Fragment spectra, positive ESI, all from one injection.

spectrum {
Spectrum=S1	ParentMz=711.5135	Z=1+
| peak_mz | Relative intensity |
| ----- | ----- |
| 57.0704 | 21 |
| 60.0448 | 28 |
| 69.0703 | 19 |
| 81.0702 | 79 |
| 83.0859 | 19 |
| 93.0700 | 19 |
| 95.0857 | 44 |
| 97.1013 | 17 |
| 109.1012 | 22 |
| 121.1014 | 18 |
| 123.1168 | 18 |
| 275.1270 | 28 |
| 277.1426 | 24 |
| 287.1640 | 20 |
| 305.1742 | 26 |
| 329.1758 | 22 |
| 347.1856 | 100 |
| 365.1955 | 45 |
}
By mass alone: 123.1168 C9H15+, 109.1012 C8H13+, 97.1013 C7H13+, 95.0857 C7H11+, 93.0700 C7H9+, 83.0859 C6H11+, 81.0702 C6H9+, 69.0703 C5H9+, 60.0448 C2H6NO+, 57.0704 C4H9+. No confident formula. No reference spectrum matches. Retention 6.2 min.

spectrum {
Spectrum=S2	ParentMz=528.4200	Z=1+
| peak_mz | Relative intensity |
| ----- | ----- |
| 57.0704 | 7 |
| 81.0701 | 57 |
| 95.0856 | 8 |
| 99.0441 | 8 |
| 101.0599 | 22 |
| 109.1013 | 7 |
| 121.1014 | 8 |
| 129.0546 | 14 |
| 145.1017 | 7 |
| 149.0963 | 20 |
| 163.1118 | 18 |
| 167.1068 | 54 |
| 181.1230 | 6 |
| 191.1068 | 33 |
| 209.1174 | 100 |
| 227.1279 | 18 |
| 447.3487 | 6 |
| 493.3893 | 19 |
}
By mass alone: 145.1017 C11H13+, 109.1013 C8H13+, 95.0856 C7H11+, 81.0701 C6H9+, 57.0704 C4H9+. No confident formula. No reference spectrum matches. Retention 6.1 min.

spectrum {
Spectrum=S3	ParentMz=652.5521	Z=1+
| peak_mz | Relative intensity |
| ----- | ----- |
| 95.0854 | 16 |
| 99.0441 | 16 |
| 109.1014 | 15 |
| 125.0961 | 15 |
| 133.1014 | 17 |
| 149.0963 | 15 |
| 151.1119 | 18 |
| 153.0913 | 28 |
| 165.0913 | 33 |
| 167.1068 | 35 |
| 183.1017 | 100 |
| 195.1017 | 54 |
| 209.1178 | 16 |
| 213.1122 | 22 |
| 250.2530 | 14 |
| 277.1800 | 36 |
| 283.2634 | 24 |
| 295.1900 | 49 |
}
Best ion formula, uncertain: C39H74NO6+. Retention 6.1 min.
Annotated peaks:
95.0854 C7H11+
99.0441 C5H7O2+
109.1014 C8H13+
149.0963 C10H13O+
151.1119 C10H15O+
153.0913 C9H13O2+
165.0913 C10H13O2+
167.1068 C10H15O2+
183.1017 C10H15O3+
195.1017 C11H15O3+
209.1178 C12H17O3+
213.1122 C11H17O4+
250.2530 C17H32N+
277.1800 C17H25O3+
283.2634 C18H35O2+
295.1900 C17H27O4+

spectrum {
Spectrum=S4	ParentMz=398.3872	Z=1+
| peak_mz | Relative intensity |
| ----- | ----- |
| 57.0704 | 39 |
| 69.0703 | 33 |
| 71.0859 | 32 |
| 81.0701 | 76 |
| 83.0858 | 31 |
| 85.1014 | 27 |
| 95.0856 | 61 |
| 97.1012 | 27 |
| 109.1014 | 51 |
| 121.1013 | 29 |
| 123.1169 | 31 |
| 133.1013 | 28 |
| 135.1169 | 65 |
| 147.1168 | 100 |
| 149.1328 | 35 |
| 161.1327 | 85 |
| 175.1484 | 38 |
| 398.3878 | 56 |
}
By mass alone: 161.1327 C12H17+, 149.1328 C11H17+, 147.1168 C11H15+, 135.1169 C10H15+, 123.1169 C9H15+, 109.1014 C8H13+, 97.1012 C7H13+, 95.0856 C7H11+, 85.1014 C6H13+, 83.0858 C6H11+, 81.0701 C6H9+, 71.0859 C5H11+, 69.0703 C5H9+, 57.0704 C4H9+. No confident formula. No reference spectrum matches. Retention 6.3 min.

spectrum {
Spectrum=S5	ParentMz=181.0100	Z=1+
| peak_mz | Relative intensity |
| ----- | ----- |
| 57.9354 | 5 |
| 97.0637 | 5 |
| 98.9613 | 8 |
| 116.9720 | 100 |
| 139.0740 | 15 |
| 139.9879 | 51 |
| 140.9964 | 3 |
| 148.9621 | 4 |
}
Reads as inorganic or metal-containing ion. A better scan would help confirm this. Retention 6.1 min.

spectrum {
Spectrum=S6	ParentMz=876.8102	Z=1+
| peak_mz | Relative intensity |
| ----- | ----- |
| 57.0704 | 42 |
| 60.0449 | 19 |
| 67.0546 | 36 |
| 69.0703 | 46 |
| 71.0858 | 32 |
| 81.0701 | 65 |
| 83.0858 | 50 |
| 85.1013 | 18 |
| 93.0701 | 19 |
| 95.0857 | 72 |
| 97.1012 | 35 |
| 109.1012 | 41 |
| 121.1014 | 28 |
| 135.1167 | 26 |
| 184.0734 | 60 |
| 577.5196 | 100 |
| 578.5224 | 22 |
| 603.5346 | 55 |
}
By mass alone: 135.1167 C10H15+, 109.1012 C8H13+, 97.1012 C7H13+, 95.0857 C7H11+, 93.0701 C7H9+, 85.1013 C6H13+, 83.0858 C6H11+, 81.0701 C6H9+, 71.0858 C5H11+, 69.0703 C5H9+, 67.0546 C5H7+, 60.0449 C2H6NO+, 57.0704 C4H9+. No confident formula. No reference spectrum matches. Retention 6.0 min.

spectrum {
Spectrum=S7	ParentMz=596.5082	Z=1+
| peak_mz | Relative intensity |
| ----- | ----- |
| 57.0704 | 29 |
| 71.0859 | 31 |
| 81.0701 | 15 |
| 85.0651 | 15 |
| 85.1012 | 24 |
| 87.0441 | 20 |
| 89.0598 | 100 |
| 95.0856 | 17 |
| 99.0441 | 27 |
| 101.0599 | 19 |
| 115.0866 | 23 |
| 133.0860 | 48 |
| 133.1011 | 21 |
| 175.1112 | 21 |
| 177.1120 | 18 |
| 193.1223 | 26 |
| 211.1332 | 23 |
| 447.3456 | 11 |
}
Best ion formula, uncertain: C32H70NO8+. Retention 6.2 min.
Candidates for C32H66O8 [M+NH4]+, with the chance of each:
39% CCCCCCCCCCCCCCCCCCOCCOCCOCCOCCOCCOCCOCCO
6% CCCCCCCCCCOCCOCCOCCOCCOCCOCCOCCOCCCCCCCC
55% none of these
Annotated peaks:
57.0704 C4H9+
71.0859 C5H11+
81.0701 C6H9+
85.0651 C5H9O+
85.1012 C6H13+
87.0441 C4H7O2+
95.0856 C7H11+
99.0441 C5H7O2+
101.0599 C5H9O2+
175.1112 C12H15O+
193.1223 C12H17O2+
211.1332 C12H19O3+

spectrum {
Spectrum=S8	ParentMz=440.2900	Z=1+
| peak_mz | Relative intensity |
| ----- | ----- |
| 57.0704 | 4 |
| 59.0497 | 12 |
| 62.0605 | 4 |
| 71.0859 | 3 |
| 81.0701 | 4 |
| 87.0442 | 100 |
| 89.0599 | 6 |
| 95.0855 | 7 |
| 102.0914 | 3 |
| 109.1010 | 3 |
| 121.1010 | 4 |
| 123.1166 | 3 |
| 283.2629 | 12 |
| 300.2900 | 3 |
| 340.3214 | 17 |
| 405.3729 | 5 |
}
By mass alone: 95.0855 C7H11+, 89.0599 C4H9O2+, 87.0442 C4H7O2+, 59.0497 C3H7O+. Tentative formulas, best first: C24H43NO4P+ (96% of fragment height). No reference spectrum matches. Retention 6.2 min.

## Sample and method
Organism or sample type: Homo sapiens
Instrument: Q Exactive
Extract: ethanol-water (9:1)
Material: vagina
Clinical group: healthy
Method: C18 positive ESI, Q Exactive
Title: Amerindians UrbanizationGradient
